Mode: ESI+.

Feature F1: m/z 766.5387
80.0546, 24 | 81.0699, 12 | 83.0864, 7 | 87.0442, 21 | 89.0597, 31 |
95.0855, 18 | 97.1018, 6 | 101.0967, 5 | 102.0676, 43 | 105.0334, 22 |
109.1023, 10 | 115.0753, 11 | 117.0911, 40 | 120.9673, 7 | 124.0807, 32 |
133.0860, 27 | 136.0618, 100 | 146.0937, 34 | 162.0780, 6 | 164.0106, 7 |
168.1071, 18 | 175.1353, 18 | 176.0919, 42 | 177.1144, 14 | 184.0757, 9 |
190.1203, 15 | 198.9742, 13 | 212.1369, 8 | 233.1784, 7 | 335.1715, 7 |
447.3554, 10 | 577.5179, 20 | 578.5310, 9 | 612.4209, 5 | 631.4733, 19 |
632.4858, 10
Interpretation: Tentative composition C43H77NO8P+. Elutes at 328 s.
Peak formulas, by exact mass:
  81.0699 C6H9+
  83.0864 C6H11+
  87.0442 C4H7O2+
  95.0855 C7H11+
  97.1018 C7H13+
  101.0967 C6H13O+
  105.0334 C7H5O+
  109.1023 C8H13+
  115.0753 C6H11O2+
  117.0911 C6H13O2+
  164.0106 C4H7NO4P+
  175.1353 C12H17N+•
  176.0919 C7H14NO4+
  184.0757 C12H10NO+
  577.5179 C37H69O4+

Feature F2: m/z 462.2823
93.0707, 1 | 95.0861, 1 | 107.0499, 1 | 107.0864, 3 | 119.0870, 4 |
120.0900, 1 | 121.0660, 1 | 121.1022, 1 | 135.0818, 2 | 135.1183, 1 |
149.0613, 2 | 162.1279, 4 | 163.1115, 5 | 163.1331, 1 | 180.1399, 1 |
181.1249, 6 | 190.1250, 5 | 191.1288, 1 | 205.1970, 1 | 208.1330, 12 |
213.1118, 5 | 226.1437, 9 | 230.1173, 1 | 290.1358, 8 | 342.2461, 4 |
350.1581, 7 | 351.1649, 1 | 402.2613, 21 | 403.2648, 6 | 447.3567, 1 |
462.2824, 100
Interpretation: Ion C24H41NNaO6+, likely [M+Na]+ of C24H41NO6; structure open. This scan alone may not settle the call. Elutes at 329 s.
Peak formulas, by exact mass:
  93.0707 C7H9+
  95.0861 C7H11+
  107.0499 C7H7O+
  107.0864 C8H11+
  121.1022 C9H13+
  162.1279 C11H16N+
  163.1115 C11H15O+
  208.1330 C12H18NO2+
  213.1118 C11H17O4+
  226.1437 C12H20NO3+
  230.1173 C14H16NO2+
  290.1358 C14H21NNaO4+
  350.1581 C16H25NNaO6+
  402.2613 C22H37NNaO4+ (C2H4O2 lost)
  462.2824 C24H41NNaO6+ (precursor)

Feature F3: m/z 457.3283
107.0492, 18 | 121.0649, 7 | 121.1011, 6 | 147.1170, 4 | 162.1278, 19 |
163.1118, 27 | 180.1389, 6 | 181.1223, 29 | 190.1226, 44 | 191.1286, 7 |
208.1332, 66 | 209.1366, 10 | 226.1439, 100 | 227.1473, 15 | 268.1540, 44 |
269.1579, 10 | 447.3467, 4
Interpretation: Tentative composition C24H45N2O6+. Another ion of the same compound would help confirm this. Elutes at 329 s.
Peak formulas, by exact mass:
  107.0492 C7H7O+
  121.0649 C8H9O+
  121.1011 C9H13+
  147.1170 C11H15+
  162.1278 C11H16N+
  163.1118 C11H15O+
  180.1389 C11H18NO+
  181.1223 C11H17O2+
  190.1226 C12H16NO+
  208.1332 C12H18NO2+
  226.1439 C12H20NO3+
  268.1540 C14H22NO4+

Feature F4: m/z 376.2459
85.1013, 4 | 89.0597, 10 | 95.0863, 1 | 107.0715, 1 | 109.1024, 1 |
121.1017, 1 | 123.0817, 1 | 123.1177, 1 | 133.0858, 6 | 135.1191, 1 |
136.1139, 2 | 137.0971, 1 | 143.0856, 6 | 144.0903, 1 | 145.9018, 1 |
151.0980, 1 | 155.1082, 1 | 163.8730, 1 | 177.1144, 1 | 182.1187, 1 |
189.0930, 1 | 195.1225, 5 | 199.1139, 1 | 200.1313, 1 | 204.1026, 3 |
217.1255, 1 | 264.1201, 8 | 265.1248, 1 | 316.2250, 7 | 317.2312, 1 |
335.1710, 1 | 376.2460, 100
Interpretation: Ion C20H35NNaO4+, likely [M+Na]+ of C20H35NO4; structure open. Elutes at 330 s.
Peak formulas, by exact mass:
  85.1013 C6H13+
  95.0863 C7H11+
  121.1017 C9H13+
  123.1177 C9H15+
  137.0971 C9H13O+
  143.0856 C11H11+
  182.1187 C10H16NO2+
  204.1026 C12H14NO2+
  264.1201 C12H19NNaO4+
  316.2250 C18H31NNaO2+ (C2H4O2 lost)
  376.2460 C20H35NNaO4+ (precursor)

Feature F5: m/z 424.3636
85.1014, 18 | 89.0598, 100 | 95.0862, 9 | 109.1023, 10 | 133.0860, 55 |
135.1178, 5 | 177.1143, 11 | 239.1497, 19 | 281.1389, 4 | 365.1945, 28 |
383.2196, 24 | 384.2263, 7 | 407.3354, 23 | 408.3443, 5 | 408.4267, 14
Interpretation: [M+NH4]+ of C22H46O6; probably Laureth-5, CCCCCCCCCCCCOCCOCCOCCOCCOCCO or a near isomer. Elutes at 330 s.
Peak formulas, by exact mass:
  85.1014 C6H13+
  95.0862 C7H11+
  135.1178 C10H15+
  239.1497 C10H23O6+
  407.3354 C22H47O6+ (NH3 lost)
Chance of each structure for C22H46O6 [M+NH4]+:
  Laureth-5, CCCCCCCCCCCCOCCOCCOCCOCCOCCO: 77%
  other: 23%

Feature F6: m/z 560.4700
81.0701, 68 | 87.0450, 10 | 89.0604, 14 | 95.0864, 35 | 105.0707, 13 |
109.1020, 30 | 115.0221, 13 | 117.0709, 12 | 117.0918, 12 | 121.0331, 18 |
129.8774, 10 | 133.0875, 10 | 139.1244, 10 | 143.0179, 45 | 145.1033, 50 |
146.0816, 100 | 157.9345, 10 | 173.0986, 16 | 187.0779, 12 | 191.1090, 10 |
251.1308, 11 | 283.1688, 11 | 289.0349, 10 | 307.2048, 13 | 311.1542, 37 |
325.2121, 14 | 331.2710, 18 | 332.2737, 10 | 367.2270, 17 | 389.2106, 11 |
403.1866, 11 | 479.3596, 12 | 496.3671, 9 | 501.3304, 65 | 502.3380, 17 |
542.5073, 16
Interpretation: Tentative composition C32H66NO4S+. This scan alone may not settle the call. Elutes at 331 s.
Peak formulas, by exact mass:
  81.0701 C6H9+
  87.0450 C4H7O2+
  95.0864 C7H11+
  105.0707 C8H9+
  109.1020 C8H13+
  115.0221 C5H7OS+
  117.0709 C9H9+
  117.0918 C6H13O2+
  173.0986 C9H17OS+
  187.0779 C9H15O2S+
  251.1308 C11H23O4S+

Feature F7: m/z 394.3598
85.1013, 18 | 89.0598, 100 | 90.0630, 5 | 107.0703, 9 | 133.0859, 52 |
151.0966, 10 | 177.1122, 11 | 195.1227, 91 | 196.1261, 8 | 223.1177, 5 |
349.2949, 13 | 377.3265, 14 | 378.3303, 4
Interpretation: No annotation. Elutes at 333 s.

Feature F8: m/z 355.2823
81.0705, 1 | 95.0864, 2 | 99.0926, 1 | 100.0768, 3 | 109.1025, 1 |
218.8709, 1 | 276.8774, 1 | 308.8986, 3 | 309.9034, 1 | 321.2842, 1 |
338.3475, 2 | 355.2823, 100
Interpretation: Ion formula C21H39O4+; adduct and structure open. This scan alone may not settle the call. Elutes at 333 s.

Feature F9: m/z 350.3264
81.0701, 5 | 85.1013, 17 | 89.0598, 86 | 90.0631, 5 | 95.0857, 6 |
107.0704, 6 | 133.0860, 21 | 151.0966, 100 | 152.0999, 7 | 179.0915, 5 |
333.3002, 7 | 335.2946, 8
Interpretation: Tentatively 2-[2-(2-tridecoxyethoxy)ethoxy]ethanol, CCCCCCCCCCCCCOCCOCCOCCO or a related isomer (C19H40O4, [M+NH4]+). Elutes at 335 s.
Peak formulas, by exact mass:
  81.0701 C6H9+
  85.1013 C6H13+
  95.0857 C7H11+
  107.0704 C4H11O3+
  151.0966 C6H15O4+
  333.3002 C19H41O4+ (NH3 lost)
Chance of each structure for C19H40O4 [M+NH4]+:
  2-[2-(2-tridecoxyethoxy)ethoxy]ethanol, CCCCCCCCCCCCCOCCOCCOCCO: 55%
  2-[2-[2-(11-methyldodecoxy)ethoxy]ethoxy]ethanol, CC(C)CCCCCCCCCCOCCOCCOCCO: 7%
  other: 38%

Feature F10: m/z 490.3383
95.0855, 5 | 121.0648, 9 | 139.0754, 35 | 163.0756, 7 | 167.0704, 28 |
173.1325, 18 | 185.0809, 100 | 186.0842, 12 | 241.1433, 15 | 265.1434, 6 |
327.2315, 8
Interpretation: Ion C25H48NO8+, likely [M+NH4]+ of C25H44O8; structure open. Elutes at 336 s.
Peak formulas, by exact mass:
  95.0855 C7H11+
  121.0648 C8H9O+
  139.0754 C8H11O2+
  163.0756 C10H11O2+
  167.0704 C9H11O3+
  173.1325 C13H17+
  185.0809 C9H13O4+
  241.1433 C13H21O4+
  265.1434 C15H21O4+
  327.2315 C22H31O2+

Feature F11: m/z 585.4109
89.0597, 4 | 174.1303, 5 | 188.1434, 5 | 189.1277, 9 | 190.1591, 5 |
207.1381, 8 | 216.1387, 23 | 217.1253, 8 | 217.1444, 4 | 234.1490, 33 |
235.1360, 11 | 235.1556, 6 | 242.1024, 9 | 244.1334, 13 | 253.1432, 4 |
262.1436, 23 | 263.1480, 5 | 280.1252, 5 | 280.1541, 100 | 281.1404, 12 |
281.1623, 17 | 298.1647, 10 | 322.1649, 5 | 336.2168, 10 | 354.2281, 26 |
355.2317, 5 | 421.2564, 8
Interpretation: Ranked ion formulas (unconfirmed): C31H57N2O8+ (93% of fragment height). Elutes at 340 s.

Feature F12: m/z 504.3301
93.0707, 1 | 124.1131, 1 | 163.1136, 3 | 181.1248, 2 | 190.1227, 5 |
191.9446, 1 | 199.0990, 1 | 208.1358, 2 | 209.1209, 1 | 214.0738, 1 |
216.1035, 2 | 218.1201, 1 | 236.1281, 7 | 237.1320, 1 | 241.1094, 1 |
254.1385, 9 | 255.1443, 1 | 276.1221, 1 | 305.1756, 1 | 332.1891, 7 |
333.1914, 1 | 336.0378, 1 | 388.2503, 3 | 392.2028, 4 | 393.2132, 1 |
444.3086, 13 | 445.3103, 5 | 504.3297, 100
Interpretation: Tentative composition C27H47NNaO6+. Elutes at 341 s.
Peak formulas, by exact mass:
  93.0707 C7H9+
  124.1131 C8H14N+
  190.1227 C12H16NO+
  236.1281 C13H18NO3+
  254.1385 C13H20NO4+
  305.1756 C18H25O4+
  392.2028 C19H31NNaO6+
  444.3086 C25H43NNaO4+ (C2H4O2 lost)
  504.3297 C27H47NNaO6+ (precursor)

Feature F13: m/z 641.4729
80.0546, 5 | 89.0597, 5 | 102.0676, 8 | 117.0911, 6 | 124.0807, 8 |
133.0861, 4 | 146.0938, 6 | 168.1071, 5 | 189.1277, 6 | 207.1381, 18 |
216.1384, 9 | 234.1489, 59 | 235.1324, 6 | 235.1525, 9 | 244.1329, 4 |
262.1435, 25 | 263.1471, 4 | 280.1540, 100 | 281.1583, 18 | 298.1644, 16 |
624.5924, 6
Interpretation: Tentative composition C35H65N2O8+. Elutes at 352 s.
Peak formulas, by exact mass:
  117.0911 C6H13O2+
  189.1277 C13H17O+
  207.1381 C13H19O2+
  216.1384 C14H18NO+
  234.1489 C14H20NO2+
  235.1324 C14H19O3+
  244.1329 C15H18NO2+
  262.1435 C15H20NO3+
  280.1540 C15H22NO4+
  298.1644 C15H24NO5+

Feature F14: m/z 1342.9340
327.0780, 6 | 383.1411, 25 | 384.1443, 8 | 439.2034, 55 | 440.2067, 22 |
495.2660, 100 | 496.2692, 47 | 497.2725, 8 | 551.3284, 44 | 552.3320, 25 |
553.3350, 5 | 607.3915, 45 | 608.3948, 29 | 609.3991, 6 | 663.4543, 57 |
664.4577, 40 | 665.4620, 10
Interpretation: Tentative composition C84H130NO8P2+. Another ion of the same compound would help confirm this. Elutes at 355 s.

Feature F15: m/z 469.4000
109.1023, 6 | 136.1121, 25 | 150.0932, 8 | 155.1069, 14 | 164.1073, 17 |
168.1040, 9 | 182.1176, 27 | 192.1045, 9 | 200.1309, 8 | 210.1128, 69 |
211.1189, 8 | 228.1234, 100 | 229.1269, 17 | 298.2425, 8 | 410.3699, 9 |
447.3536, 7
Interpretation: Ranked ion formulas (unconfirmed): C27H53N2O4+ (59% of fragment height). Elutes at 359 s.

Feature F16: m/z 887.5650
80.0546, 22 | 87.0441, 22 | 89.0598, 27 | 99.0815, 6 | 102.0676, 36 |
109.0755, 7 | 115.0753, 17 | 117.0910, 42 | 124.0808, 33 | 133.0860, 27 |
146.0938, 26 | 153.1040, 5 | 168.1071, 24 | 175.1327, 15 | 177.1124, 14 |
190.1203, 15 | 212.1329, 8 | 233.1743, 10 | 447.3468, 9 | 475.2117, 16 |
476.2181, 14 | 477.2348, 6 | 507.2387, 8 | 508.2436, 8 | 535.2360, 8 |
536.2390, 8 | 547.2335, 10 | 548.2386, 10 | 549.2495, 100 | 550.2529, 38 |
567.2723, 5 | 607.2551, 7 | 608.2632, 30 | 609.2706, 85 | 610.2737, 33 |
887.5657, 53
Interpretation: Ion C55H75N4O6+, likely [M+H]+ of C55H74N4O6; structure open. Elutes at 370 s.
Peak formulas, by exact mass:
  87.0441 C4H7O2+
  99.0815 C6H11O+
  109.0755 C6H9N2+
  115.0753 C6H11O2+
  117.0910 C6H13O2+
  175.1327 C9H19O3+
  233.1743 C12H25O4+
  476.2181 C27H30N3O5+
  477.2348 C35H29N2+
  507.2387 C31H31N4O3+
  508.2436 C28H34N3O6+
  535.2360 C32H31N4O4+
  547.2335 C33H31N4O4+
  549.2495 C33H33N4O4+
  567.2723 C36H39O6+
  607.2551 C35H35N4O6+
  608.2632 C35H36N4O6+•
  609.2706 C35H37N4O6+
  887.5657 C55H75N4O6+ (precursor)
Chance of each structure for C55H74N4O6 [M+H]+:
  Bacteriochlorophyll B, CC=C1c2cc3[nH]c4c(c3C)C(=O)C(C(=O)OC)c4c3nc(cc4[nH]c(cc(n2)C1C)c(C(C)=O)c4C)C(C)C3CCC(=O)OCC=C(C)CCCC(C)CCCC(C)CCCC(C)C: 19%
  C=Cc1c2[nH]c(c1C)C=C1NC(=C3c4[nH]c(c(C)c4C(=O)C3C(=O)OC)C=c3[nH]c(c(C=O)c3CC)=C2)C(CCC(=O)OCC=C(C)CCCC(C)CCCC(C)CCCC(C)C)C1C: 6%
  C=CC1=C(C)C2=NC1=CC1=NC(=CC3=C(C)C4=C(O)C(C(=O)OC)C(=C5NC(=C2)C(C)C5CCC(=O)OCC=C(C)CCCC(C)CCCC(C)CCCC(C)C)C4=N3)C(CC)=C1OC: 4%
  other: 71%

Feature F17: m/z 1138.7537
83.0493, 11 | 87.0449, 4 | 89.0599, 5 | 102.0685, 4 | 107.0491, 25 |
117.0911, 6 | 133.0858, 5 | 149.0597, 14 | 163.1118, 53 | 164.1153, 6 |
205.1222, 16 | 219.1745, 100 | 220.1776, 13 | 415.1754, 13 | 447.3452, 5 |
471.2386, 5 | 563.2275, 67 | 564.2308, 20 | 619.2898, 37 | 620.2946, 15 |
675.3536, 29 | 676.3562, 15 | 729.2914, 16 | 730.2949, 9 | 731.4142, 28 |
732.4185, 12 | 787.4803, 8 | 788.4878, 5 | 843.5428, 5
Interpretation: Tentative composition C69H104NO12+. Elutes at 378 s.
Peak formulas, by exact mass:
  83.0493 C5H7O+
  87.0449 C4H7O2+
  107.0491 C7H7O+
  117.0911 C6H13O2+
  149.0597 C9H9O2+
  163.1118 C11H15O+
  205.1222 C13H17O2+
  219.1745 C15H23O+
  415.1754 C23H27O7+
  447.3452 C28H47O4+
  471.2386 C27H35O7+
  675.3536 C40H51O9+
  729.2914 C41H45O12+
  731.4142 C44H59O9+
  787.4803 C48H67O9+
  788.4878 C51H66NO6+
  843.5428 C52H75O9+
Chance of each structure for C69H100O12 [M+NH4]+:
  CC(C)(C)c1cc(CCC(=O)OC(OC(=O)CCc2cc(C(C)(C)C)c(O)c(C(C)(C)C)c2)(OC(=O)CCc2cc(C(C)(C)C)c(O)c(C(C)(C)C)c2)OC(=O)CCc2cc(C(C)(C)C)c(O)c(C(C)(C)C)c2)cc(C(C)(C)C)c1O: 11%
  CC(C)(C)c1cc(CCC(=O)OCC(COC(=O)CCc2cc(C(C)(C)C)c(O)c(C(C)(C)C)c2)(COC(=O)CCc2cc(C(C)(C)C)c(O)c(C(C)(C)C)c2)COC(=O)CCc2cc(C(C)(C)C)c(O)c(C(C)(C)C)c2)ccc1O: 9%
  other: 80%

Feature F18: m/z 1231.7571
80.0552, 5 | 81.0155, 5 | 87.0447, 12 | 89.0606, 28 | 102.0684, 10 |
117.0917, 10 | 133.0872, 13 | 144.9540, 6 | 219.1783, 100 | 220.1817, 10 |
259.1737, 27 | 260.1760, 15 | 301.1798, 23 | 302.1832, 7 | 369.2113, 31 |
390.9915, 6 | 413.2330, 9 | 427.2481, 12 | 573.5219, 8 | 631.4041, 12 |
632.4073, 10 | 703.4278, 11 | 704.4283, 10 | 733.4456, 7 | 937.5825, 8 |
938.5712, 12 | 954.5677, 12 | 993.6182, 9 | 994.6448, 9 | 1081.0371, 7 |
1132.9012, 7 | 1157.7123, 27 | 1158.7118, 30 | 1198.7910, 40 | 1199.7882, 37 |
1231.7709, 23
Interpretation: No confident match or formula. Elutes at 388 s.

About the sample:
Source: Zea mays
Acquired on: Q-Exactive
Preparation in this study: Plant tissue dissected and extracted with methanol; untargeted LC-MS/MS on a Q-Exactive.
Treatment: untreated control
Material: corn plant tissue
Extract: methanol
Data set: Corn-Bacillus Interaction V
MassIVE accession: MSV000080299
